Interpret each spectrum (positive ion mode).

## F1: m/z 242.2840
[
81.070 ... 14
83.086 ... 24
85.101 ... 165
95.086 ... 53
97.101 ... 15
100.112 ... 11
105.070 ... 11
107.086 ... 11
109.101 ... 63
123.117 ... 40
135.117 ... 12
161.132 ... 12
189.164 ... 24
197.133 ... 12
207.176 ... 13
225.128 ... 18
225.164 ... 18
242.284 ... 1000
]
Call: Fragments with one fitting formula: 100.112 C6H14N+, 85.101 C6H13+. No confident formula. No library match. Observed at 9.7 min.

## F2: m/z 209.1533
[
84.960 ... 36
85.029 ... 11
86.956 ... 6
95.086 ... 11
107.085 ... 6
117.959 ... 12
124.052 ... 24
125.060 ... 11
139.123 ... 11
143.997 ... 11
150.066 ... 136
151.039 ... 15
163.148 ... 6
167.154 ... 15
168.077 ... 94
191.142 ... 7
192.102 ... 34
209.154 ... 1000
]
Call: Fragments with one fitting formula: 167.154 C10H19N2+, 139.123 C8H15N2+, 125.060 C7H9O2+, 95.086 C7H11+, 85.029 C4H5O2+. No confident formula. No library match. Observed at 9.7 min.

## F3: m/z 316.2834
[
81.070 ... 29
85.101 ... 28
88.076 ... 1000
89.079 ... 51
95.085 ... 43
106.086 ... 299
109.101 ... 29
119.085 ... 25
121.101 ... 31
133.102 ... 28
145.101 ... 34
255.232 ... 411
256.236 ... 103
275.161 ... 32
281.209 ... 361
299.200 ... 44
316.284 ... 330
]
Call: Fragments with one fitting formula: 106.086 C4H12NO2+, 88.076 C4H10NO+. No confident formula. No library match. Observed at 9.7 min.

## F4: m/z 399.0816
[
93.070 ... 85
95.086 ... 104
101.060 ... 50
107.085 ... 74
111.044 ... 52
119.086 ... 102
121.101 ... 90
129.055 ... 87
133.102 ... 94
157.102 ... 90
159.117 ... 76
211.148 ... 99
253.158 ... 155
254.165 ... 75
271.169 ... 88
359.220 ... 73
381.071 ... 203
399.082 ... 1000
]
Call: Fragments with one fitting formula: 159.117 C12H15+, 133.102 C10H13+, 129.055 C6H9O3+, 121.101 C9H13+, 119.086 C9H11+, 111.044 C6H7O2+, 107.085 C8H11+, 101.060 C5H9O2+, 95.086 C7H11+, 93.070 C7H9+. No confident formula. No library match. Observed at 9.8 min.

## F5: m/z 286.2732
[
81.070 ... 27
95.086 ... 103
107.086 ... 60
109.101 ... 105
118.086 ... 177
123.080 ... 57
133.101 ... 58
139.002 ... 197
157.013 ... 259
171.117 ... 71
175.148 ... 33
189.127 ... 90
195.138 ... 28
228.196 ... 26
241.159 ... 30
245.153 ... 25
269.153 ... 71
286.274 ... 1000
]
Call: Fragments with one fitting formula: 118.086 C5H12NO2+, 81.070 C6H9+. No confident formula. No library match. Observed at 9.8 min.

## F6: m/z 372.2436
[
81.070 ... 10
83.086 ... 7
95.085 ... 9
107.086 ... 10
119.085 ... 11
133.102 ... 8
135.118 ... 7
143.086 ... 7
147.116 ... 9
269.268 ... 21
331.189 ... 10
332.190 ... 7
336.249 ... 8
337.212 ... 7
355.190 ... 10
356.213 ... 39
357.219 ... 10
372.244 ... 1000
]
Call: Fragments with one fitting formula: 147.116 C11H15+, 143.086 C11H11+, 119.085 C9H11+, 107.086 C8H11+, 95.085 C7H11+, 83.086 C6H11+, 81.070 C6H9+. No confident formula. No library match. Observed at 9.8 min.

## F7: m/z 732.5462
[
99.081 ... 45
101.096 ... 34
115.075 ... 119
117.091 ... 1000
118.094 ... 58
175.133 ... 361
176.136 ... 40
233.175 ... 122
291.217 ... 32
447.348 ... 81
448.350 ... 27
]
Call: Fragments with one fitting formula: 117.091 C6H13O2+, 115.075 C6H11O2+. No confident formula. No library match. Observed at 9.8 min.

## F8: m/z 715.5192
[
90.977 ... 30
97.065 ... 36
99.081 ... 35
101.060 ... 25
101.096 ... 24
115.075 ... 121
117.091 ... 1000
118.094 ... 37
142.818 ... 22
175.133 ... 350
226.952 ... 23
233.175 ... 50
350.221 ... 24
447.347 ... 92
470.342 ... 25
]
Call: Fragments with one fitting formula: 117.091 C6H13O2+, 115.075 C6H11O2+. No confident formula. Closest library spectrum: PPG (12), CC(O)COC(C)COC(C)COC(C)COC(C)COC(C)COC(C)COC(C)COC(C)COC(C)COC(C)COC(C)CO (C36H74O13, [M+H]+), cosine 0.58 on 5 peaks; too weak to name it. Observed at 9.8 min.

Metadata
Source given for the study: environmental samples
Acquired on: Q Exactive
Preparation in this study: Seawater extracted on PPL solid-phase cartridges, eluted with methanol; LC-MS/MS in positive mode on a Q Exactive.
Method: positive mode
Extract: PPL solid-phase extraction
Material: seawater dissolved organic matter
Dataset: Marine DOM Hawaii K-Bay Survey
Keywords: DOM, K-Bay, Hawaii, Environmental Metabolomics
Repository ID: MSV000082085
